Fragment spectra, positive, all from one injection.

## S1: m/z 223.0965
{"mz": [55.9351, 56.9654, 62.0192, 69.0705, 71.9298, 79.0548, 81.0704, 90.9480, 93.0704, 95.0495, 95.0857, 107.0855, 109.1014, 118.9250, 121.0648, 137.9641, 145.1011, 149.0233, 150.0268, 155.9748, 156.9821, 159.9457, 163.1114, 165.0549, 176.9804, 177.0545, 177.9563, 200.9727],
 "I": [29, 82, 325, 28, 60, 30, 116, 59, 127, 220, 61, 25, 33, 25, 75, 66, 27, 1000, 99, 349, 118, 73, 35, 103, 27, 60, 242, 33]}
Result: By mass alone: 121.0648 C8H9O+, 95.0857 C7H11+, 95.0495 C6H7O+, 93.0704 C7H9+, 81.0704 C6H9+. No formula scored well. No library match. Retention time: 4.2 min.

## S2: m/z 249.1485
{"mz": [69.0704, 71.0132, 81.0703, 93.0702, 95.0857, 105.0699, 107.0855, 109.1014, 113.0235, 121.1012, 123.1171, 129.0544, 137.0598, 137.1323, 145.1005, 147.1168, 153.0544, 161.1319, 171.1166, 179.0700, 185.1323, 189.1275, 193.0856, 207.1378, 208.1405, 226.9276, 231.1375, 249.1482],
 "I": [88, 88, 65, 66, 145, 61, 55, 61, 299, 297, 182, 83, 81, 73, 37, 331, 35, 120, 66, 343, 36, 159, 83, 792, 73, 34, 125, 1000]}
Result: By mass alone: 171.1166 C13H15+, 147.1168 C11H15+, 137.1323 C10H17+, 123.1171 C9H15+, 113.0235 C5H5O3+, 109.1014 C8H13+, 107.0855 C8H11+, 105.0699 C8H9+, 95.0857 C7H11+, 93.0702 C7H9+, 81.0703 C6H9+, 71.0132 C3H3O2+, 69.0704 C5H9+. No formula scored well. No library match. Retention time: 4.2 min.

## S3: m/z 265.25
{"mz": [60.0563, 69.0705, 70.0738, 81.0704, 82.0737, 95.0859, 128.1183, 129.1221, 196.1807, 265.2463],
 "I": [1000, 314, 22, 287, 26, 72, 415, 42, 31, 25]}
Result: No formula scored well. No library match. Retention time: 4.2 min.

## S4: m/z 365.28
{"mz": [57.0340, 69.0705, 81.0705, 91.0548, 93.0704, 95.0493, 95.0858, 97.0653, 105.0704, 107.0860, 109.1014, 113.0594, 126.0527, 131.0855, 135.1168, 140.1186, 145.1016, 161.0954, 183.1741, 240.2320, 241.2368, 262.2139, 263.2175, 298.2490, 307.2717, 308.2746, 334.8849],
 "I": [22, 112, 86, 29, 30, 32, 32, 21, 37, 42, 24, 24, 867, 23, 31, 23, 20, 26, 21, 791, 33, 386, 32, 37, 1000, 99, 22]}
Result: By mass alone: 81.0705 C6H9+, 69.0705 C5H9+. No formula scored well. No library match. Retention time: 4.3 min.

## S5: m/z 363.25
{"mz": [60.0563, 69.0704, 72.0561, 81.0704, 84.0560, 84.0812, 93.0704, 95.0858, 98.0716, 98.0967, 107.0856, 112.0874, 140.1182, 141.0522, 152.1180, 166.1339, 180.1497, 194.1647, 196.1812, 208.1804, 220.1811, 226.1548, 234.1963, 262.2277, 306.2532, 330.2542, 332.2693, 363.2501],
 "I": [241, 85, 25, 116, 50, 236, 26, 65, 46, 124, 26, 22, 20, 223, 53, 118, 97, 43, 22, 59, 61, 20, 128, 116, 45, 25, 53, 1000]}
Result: By mass alone: 166.1339 C9H16N3+, 152.1180 C8H14N3+, 140.1182 C7H14N3+, 112.0874 C5H10N3+, 107.0856 C8H11+, 98.0967 C6H12N+, 98.0716 C4H8N3+, 95.0858 C7H11+, 93.0704 C7H9+, 84.0812 C5H10N+, 84.0560 C3H6N3+, 81.0704 C6H9+, 72.0561 C2H6N3+, 69.0704 C5H9+. No formula scored well. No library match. Retention time: 4.2 min.

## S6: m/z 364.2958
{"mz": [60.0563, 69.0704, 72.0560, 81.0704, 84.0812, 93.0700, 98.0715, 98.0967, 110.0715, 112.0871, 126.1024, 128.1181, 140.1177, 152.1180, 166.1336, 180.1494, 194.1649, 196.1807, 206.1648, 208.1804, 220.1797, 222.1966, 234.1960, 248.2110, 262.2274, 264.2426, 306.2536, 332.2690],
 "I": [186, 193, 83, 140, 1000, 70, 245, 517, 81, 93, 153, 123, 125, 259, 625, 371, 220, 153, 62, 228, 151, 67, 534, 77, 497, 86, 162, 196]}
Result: By mass alone: 166.1336 C9H16N3+, 152.1180 C8H14N3+, 128.1181 C6H14N3+, 126.1024 C6H12N3+, 112.0871 C5H10N3+, 110.0715 C5H8N3+, 98.0967 C6H12N+, 98.0715 C4H8N3+, 93.0700 C7H9+, 84.0812 C5H10N+, 81.0704 C6H9+, 72.0560 C2H6N3+, 69.0704 C5H9+. No formula scored well. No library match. Retention time: 4.2 min.

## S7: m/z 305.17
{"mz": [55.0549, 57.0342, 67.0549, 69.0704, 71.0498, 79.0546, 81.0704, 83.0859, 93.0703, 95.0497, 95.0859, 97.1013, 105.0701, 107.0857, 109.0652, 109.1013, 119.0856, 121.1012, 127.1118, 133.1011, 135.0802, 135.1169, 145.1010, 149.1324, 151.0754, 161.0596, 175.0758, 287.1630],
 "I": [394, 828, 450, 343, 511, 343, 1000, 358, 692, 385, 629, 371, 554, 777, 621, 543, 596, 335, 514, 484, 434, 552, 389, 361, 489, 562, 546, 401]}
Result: By mass alone: 149.1324 C11H17+, 145.1010 C11H13+, 135.1169 C10H15+, 133.1011 C10H13+, 127.1118 C8H15O+, 119.0856 C9H11+, 109.1013 C8H13+, 109.0652 C7H9O+, 107.0857 C8H11+, 105.0701 C8H9+, 97.1013 C7H13+, 95.0859 C7H11+, 95.0497 C6H7O+, 93.0703 C7H9+, 83.0859 C6H11+, 81.0704 C6H9+, 79.0546 C6H7+, 71.0498 C4H7O+, 69.0704 C5H9+, 67.0549 C5H7+, 55.0549 C4H7+. No formula scored well. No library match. Retention time: 4.2 min.

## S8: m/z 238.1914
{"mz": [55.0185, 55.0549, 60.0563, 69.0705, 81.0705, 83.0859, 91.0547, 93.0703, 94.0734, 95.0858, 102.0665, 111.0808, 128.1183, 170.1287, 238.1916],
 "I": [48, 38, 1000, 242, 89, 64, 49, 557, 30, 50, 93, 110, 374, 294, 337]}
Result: By mass alone: 170.1287 C8H16N3O+, 128.1183 C6H14N3+, 111.0808 C7H11O+, 102.0665 C3H8N3O+, 95.0858 C7H11+, 93.0703 C7H9+, 83.0859 C6H11+, 81.0705 C6H9+, 69.0705 C5H9+. No formula scored well. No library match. Retention time: 4.2 min.

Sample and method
Source: Euphorbiaceae
MS platform: Q-Exactive Plus
Preparation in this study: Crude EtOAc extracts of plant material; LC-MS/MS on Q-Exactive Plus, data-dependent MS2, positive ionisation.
Sample: extract: ethyl acetate; material: plant crude extract; method: Q-Exactive Plus, ddMS2, positive mode; setting: New Caledonia
Title: New Caledonian Euphorbiaceae part2
